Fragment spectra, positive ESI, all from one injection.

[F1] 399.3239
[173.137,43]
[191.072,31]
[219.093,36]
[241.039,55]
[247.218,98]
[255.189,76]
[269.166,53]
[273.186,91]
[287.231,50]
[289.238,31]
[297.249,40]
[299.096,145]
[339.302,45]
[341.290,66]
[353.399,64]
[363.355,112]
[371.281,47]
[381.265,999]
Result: Ion formula probably C27H43O2+. This scan alone may not settle the call. Much of the strong signal is not assigned to this ion. tR 33.9 min.

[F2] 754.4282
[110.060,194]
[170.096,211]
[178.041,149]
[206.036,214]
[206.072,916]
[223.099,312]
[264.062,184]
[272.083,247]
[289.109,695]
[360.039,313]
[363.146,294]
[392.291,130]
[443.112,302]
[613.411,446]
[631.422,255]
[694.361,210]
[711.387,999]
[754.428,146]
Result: Mass differences fit C2H8NO4P to 613.411. Low-mass fragments fit 170.096 C12H12N+, 110.060 C6H8NO+. tR 34.0 min.

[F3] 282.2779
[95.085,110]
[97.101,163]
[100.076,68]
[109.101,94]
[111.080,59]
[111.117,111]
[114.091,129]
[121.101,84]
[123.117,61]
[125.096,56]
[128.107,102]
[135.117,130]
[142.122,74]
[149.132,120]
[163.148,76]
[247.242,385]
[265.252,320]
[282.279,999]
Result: A weak lead: FA 18:1 amide, C18H35NO, [M+H]+. tR 34.0 min.
Peak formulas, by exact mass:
  282.279: C18H36NO+ (precursor)
  265.252: C18H33O+ (loss of NH3)
  247.242: C18H31+ (loss of H2O + NH3)
  149.132: C11H17+
  142.122: C8H16NO+
  135.117: C10H15+
  128.107: C7H14NO+
  125.096: C8H13O+
  123.117: C9H15+
  121.101: C9H13+
  114.091: C6H12NO+
  111.117: C8H15+
  111.080: C7H11O+
  109.101: C8H13+
  100.076: C5H10NO+
  97.101: C7H13+
  95.085: C7H11+

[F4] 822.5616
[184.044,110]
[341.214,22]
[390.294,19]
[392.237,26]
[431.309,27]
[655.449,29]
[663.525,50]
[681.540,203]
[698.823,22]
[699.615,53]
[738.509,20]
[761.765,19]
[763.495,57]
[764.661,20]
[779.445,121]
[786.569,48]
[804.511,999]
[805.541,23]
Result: Ion formula probably C46H81NO9P+. This scan alone may not settle the call. Much of the strong signal is not assigned to this ion. tR 34.1 min.

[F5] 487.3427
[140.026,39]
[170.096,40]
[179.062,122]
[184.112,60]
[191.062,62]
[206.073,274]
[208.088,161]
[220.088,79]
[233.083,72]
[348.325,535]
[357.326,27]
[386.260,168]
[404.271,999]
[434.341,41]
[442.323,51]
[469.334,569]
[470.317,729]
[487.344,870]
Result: Mass differences fit NH3 to 470.317, H2O to 469.334. Formula candidates: C30H48ClN2O+, score 0.55. The first would be C30H47ClN2O as [M+H]+. If C30H48ClN2O+: assigned ions: 470.317 C30H45ClNO+, 469.334 C30H46ClN2+, 442.323 C29H45ClN+, 404.271 C25H39ClNO+, 386.260 C25H37ClN+, 348.325 C23H42NO+, 233.083 C13H14ClN2+, 220.088 C13H15ClN+, 208.088 C12H15ClN+, 206.073 C12H13ClN+, 191.062 C12H12Cl+, 184.112 C13H14N+, 179.062 C11H12Cl+, 170.096 C12H12N+. tR 34.1 min.

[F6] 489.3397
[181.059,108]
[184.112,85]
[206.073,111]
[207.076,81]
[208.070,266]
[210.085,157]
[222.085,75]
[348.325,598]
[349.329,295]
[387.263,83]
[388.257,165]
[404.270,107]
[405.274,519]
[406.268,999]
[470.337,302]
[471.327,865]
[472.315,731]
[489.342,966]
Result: Mass differences fit NH3 to 472.315. tR 34.2 min.

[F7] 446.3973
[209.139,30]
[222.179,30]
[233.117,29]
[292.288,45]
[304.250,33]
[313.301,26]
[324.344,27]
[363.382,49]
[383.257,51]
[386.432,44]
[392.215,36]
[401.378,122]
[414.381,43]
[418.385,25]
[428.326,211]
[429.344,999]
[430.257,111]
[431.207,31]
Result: Ion formula probably C29H52NO2+. Much of the strong signal is not assigned to this ion. tR 34.2 min.

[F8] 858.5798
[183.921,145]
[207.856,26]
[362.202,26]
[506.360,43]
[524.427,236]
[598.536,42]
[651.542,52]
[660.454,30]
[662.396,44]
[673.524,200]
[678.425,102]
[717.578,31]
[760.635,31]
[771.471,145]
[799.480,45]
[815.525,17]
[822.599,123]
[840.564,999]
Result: Ion formula probably C46H85NO11P+. This scan alone may not settle the call. tR 34.3 min.

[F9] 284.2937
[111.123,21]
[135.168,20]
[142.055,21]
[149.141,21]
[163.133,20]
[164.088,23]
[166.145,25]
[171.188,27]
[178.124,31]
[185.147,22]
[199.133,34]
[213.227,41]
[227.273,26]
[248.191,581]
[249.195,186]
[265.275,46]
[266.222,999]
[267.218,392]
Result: Ion formula probably C18H38NO+. Much of the strong signal is not assigned to this ion. tR 34.4 min.

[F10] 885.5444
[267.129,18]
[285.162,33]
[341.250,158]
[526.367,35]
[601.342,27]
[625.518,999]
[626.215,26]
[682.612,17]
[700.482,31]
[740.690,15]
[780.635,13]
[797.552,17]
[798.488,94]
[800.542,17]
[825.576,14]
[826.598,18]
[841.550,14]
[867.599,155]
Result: Probably PI 38:5, C47H81O13P, as [M+H]+. tR 34.5 min.

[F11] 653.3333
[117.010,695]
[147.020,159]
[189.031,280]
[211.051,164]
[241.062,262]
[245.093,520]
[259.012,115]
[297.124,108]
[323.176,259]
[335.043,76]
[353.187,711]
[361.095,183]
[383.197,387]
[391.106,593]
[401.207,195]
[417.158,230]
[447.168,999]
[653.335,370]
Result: Ion formula probably C34H55O8P2+. tR 34.5 min.
Peak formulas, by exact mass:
  653.335: C34H55O8P2+ (precursor)
  447.168: C20H33O7P2+
  417.158: C19H31O6P2+
  391.106: C16H25O7P2+
  383.197: C20H32O5P+
  361.095: C15H23O6P2+
  353.187: C19H30O4P+
  335.043: C12H17O7P2+
  323.176: C18H28O3P+
  297.124: C15H22O4P+
  259.012: C6H13O7P2+
  245.093: C11H18O4P+
  241.062: C11H14O4P+
  211.051: C10H12O3P+
  189.031: C7H10O4P+
  147.020: C5H8O3P+

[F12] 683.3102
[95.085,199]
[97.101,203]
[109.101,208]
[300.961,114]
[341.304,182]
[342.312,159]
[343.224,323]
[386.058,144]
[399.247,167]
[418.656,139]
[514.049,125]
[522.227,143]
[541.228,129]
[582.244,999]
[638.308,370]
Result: Low-mass fragments fit 109.101 C8H13+, 97.101 C7H13+, 95.085 C7H11+. tR 34.5 min.

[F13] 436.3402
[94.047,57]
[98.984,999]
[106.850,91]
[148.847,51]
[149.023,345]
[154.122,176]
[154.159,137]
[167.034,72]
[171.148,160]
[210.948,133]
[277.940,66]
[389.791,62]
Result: Low-mass fragments fit 154.159 C10H20N+, 154.122 C9H16NO+. tR 34.5 min.

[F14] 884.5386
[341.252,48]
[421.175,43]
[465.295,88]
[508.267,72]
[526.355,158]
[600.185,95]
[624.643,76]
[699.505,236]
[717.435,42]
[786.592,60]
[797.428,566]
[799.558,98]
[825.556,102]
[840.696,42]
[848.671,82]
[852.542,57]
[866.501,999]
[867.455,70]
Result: Ion formula probably C50H79NO10P+. This scan alone may not settle the call. tR 34.6 min.

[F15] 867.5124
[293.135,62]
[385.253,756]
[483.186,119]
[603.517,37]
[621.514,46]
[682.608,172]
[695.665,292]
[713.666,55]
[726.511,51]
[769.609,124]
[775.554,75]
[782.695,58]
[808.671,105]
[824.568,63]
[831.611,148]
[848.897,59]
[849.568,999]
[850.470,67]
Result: Ion formula probably C50H76O10P+. This ion alone may not settle the call. Much of the strong signal is not assigned to this ion. tR 34.7 min.

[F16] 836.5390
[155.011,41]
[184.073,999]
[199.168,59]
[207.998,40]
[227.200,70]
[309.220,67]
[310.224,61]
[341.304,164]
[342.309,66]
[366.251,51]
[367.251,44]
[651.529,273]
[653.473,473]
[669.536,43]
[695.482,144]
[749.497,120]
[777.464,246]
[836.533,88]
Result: Probably PS 40:6, C46H78NO10P, as [M+H]+. tR 34.7 min.
Peak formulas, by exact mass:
  836.533: C46H79NO10P+ (precursor)
  669.536: C43H74O3P+
  653.473: C34H70O9P+
  341.304: C21H41O3+
  309.220: C22H29O+
  227.200: C14H27O2+
  199.168: C12H23O2+
  184.073: C5H15NO4P+
  155.011: C3H8O5P+

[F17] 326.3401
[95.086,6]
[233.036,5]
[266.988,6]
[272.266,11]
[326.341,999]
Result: Ion formula probably C21H44NO+. This scan alone may not settle the call. tR 34.9 min.

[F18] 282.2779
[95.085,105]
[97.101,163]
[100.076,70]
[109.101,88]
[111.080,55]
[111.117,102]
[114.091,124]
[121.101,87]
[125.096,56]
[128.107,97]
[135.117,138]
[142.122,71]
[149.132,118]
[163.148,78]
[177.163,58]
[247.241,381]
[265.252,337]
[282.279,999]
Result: A weak lead: FA 18:1 amide, C18H35NO, [M+H]+. tR 35.1 min.
Peak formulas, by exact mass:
  282.279: C18H36NO+ (precursor)
  265.252: C18H33O+ (loss of NH3)
  247.241: C18H31+ (loss of H2O + NH3)
  149.132: C11H17+
  142.122: C8H16NO+
  135.117: C10H15+
  128.107: C7H14NO+
  125.096: C8H13O+
  121.101: C9H13+
  114.091: C6H12NO+
  111.117: C8H15+
  111.080: C7H11O+
  109.101: C8H13+
  100.076: C5H10NO+
  97.101: C7H13+
  95.085: C7H11+

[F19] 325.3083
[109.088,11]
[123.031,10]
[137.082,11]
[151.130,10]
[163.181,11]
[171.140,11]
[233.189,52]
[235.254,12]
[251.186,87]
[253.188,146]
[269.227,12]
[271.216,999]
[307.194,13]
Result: Ion formula C21H41O2+; adduct and structure open. This scan alone may not settle the call. Much of the strong signal is not assigned to this ion. tR 35.2 min.

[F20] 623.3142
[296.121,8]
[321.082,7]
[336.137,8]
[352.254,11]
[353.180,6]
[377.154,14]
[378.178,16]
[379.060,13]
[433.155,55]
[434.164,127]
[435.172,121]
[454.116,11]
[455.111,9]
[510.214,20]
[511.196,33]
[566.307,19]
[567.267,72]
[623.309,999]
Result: Ion formula probably C33H51O7P2+. What was isolated is the M+2 isotope of that ion. tR 35.3 min.

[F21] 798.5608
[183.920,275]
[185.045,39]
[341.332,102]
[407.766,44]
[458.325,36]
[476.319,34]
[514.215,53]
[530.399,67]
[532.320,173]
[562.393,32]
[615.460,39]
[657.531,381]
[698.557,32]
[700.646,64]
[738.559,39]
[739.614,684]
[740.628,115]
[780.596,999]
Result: Ion formula probably C44H81NO9P+. This scan alone may not settle the call. Much of the strong signal is not assigned to this ion. tR 35.4 min.

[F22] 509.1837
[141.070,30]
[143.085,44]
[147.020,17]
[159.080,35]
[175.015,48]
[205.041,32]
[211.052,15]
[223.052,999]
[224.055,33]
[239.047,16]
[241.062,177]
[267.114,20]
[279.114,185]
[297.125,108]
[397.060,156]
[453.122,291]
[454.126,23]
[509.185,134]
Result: Reads as metal adduct ion. tR 35.4 min.

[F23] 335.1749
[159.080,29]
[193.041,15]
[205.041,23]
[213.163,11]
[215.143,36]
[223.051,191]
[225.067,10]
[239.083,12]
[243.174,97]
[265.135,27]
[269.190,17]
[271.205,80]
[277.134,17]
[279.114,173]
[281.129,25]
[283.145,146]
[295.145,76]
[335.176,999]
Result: Mass differences fit C4H8 to 279.114. Formula candidates: C20H28ClO2+, score 0.30. tR 35.5 min.

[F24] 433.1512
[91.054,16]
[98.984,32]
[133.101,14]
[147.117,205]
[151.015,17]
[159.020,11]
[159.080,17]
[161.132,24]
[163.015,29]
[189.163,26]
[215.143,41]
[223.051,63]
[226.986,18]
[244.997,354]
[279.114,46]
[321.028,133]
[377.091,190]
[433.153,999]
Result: Mass differences fit C4H8 to 377.091. Low-mass fragments fit 161.132 C12H17+, 147.117 C11H15+. Formula candidates: C19H31O7P2+, score 0.14. tR 35.6 min.

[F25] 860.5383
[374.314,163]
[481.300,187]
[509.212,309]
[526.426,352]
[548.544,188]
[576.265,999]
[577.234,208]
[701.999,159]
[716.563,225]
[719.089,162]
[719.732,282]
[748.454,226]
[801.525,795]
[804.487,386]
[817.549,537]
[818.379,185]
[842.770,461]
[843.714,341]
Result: Ion formula probably C48H79NO10P+. This ion alone may not settle the call. tR 35.8 min.

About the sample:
Species: Mus musculus
Instrument: LTQ Orbitrap Velos
Preparation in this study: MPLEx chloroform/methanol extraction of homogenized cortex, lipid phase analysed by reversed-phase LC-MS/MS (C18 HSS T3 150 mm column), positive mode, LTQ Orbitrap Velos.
Run details: method: LC-MS/MS lipidomics, positive mode, C18 150 mm; extract: MPLEx chloroform/methanol, lipid phase; strain: C57BL/6J; material: brain cortex; treatment: West Nile virus E218A mutant; time: 6 days
Dataset: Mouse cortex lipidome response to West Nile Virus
